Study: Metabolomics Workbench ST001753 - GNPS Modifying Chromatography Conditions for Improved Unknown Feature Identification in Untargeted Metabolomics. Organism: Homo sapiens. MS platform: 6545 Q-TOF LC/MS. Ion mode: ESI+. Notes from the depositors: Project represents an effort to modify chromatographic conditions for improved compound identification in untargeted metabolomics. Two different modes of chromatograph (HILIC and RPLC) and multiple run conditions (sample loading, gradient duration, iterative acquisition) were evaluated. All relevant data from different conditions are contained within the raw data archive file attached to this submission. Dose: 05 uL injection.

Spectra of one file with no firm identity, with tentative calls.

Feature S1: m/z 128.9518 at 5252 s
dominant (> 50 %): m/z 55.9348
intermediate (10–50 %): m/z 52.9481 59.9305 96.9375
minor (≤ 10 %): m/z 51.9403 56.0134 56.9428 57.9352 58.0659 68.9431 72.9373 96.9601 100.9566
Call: Reads as inorganic or metal-containing ion. (p = 0.80)

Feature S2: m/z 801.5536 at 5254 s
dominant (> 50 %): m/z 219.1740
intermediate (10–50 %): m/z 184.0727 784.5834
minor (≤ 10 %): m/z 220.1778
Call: [M+NH4]+ of C48H69N3O6; best candidate, uncertain: Irganox 3114, CC(C)(C)c1cc(Cn2c(=O)n(Cc3cc(C(C)(C)C)c(O)c(C(C)(C)C)c3)c(=O)n(Cc3cc(C(C)(C)C)c(O)c(C(C)(C)C)c3)c2=O)cc(C(C)(C)C)c1O. (p = 0.65).
Candidates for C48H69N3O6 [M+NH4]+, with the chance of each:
Irganox 3114, CC(C)(C)c1cc(Cn2c(=O)n(Cc3cc(C(C)(C)C)c(O)c(C(C)(C)C)c3)c(=O)n(Cc3cc(C(C)(C)C)c(O)c(C(C)(C)C)c3)c2=O)cc(C(C)(C)C)c1O: 0.65
not listed: 0.35
Peak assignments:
m/z 184.0727 C9H12O4+•
m/z 219.1740 C15H23O+

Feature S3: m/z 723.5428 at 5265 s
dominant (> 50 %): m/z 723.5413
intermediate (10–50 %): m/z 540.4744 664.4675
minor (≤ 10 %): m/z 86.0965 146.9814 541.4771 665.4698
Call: Tentatively the lipid SM 34:2;O2 (C39H77N2O6P, [M+Na]+). (p = 0.54).
Peak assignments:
m/z 86.0965 C5H12N+
m/z 146.9814 C2H5NaO4P+
m/z 540.4744 C34H63NNaO2+
m/z 664.4675 C36H68NNaO6P+ (loss of C3H9N)
m/z 723.5413 C39H77N2NaO6P+ (precursor)

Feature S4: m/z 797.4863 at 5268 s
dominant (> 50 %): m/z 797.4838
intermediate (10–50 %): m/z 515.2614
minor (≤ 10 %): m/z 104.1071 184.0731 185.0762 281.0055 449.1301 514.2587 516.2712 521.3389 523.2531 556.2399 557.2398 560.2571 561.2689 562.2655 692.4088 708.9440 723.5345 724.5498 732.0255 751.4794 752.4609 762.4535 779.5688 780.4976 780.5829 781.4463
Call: Losses from the precursor: CH2O2 to 751.4794. Fragments with one fitting formula: 104.1071 C5H14NO+.

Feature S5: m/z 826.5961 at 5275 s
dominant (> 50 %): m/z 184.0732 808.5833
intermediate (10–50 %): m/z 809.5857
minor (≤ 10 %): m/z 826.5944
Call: Ion C46H85NO9P+, likely [M+H]+ of C46H84NO9P; structure open. Class: Glycerophospholipids. (p = 0.85).
Peak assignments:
m/z 184.0732 C5H15NO4P+
m/z 808.5833 C46H83NO8P+ (loss of H2O)
m/z 826.5944 C46H85NO9P+ (precursor)

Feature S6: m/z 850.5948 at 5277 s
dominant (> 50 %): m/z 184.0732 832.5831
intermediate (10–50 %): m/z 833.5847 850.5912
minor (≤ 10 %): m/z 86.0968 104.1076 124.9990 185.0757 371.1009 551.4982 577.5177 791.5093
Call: Likely the lipid PC 40:6;O (C48H84NO9P, [M+H]+). (p = 0.87).
Peak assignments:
m/z 184.0732 C5H15NO4P+
m/z 832.5831 C48H83NO8P+ (loss of H2O)
m/z 850.5912 C48H85NO9P+ (precursor)

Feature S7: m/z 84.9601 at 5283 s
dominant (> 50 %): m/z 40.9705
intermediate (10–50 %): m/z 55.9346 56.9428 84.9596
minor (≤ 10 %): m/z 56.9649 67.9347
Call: Reads as inorganic or metal-containing ion. (p = 0.80)

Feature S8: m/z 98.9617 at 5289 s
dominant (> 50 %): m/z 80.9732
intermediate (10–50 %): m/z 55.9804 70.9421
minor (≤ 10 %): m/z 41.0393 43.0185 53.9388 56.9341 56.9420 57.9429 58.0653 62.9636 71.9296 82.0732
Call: Reads as inorganic or metal-containing ion. (p = 0.80)

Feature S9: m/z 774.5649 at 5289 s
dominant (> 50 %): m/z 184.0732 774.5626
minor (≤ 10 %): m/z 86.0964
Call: Ion C42H81NO9P+, likely [M+H]+ of C42H80NO9P; structure open. Class: Glycerophospholipids. (p = 0.85).
Peak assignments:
m/z 184.0732 C5H15NO4P+
m/z 774.5626 C42H81NO9P+ (precursor)

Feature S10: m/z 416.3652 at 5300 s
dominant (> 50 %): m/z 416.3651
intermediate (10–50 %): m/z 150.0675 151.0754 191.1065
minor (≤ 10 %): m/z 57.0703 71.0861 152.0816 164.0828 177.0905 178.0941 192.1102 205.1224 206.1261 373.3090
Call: Ranked ion formulas (unconfirmed): C24H51NO2P+ (71% of fragment height). Fragments with one fitting formula: 151.0754 C9H11O2+.

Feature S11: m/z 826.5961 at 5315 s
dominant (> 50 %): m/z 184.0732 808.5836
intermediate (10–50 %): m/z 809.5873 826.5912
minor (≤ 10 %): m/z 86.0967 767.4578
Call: Ion C46H85NO9P+, likely [M+H]+ of C46H84NO9P; structure open. Class: Glycerophospholipids. (p = 0.85).
Peak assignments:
m/z 184.0732 C5H15NO4P+
m/z 808.5836 C46H83NO8P+ (loss of H2O)
m/z 826.5912 C46H85NO9P+ (precursor)

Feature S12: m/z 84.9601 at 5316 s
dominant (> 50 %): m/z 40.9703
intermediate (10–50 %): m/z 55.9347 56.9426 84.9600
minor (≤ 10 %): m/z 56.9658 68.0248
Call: Reads as inorganic or metal-containing ion. (p = 0.80)

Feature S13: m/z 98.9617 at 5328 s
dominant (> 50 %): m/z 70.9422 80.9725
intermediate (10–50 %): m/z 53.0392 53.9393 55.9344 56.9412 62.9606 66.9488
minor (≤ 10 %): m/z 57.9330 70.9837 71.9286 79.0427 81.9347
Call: Reads as inorganic or metal-containing ion. (p = 0.80)

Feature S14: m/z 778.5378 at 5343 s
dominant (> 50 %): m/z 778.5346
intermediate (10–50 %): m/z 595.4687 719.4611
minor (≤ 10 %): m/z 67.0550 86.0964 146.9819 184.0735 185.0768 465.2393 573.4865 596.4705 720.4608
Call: Best ion formula, uncertain: C44H77NO8P+. This spectrum alone may not be enough to confirm it.

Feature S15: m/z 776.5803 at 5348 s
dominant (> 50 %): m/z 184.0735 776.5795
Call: Likely the lipid PC 34:1;O (C42H82NO9P, [M+H]+). (p = 0.72).
Peak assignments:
m/z 184.0735 C5H15NO4P+
m/z 776.5795 C42H83NO9P+ (precursor)

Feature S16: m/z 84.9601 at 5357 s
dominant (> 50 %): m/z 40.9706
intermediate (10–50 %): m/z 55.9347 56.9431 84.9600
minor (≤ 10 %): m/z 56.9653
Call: Reads as inorganic or metal-containing ion. (p = 0.80)

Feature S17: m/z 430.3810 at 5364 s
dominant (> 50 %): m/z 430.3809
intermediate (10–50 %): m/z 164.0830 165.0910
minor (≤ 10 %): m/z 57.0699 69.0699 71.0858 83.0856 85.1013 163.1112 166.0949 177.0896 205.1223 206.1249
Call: Fragments with one fitting formula: 165.0910 C10H13O2+, 57.0699 C4H9+.

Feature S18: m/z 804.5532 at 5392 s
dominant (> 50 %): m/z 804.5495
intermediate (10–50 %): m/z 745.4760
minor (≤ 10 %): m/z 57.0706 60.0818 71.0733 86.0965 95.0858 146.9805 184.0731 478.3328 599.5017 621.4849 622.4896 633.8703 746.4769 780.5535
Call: Composition C44H80NNaO8P+; not identified further. Class: Glycerophospholipids. (p = 0.99).
Peak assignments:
m/z 86.0965 C5H12N+
m/z 745.4760 C41H71NaO8P+ (loss of C3H9N)
m/z 804.5495 C44H80NNaO8P+ (precursor)

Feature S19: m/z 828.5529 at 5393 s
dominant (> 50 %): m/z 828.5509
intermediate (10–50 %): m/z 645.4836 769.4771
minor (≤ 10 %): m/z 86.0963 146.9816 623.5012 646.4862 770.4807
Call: Ion C46H80NNaO8P+, likely [M+Na]+ of C46H80NO8P; structure open. (p = 0.88).
Peak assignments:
m/z 86.0963 C5H12N+
m/z 146.9816 C2H5NaO4P+
m/z 769.4771 C43H71NaO8P+ (loss of C3H9N)
m/z 828.5509 C46H80NNaO8P+ (precursor)
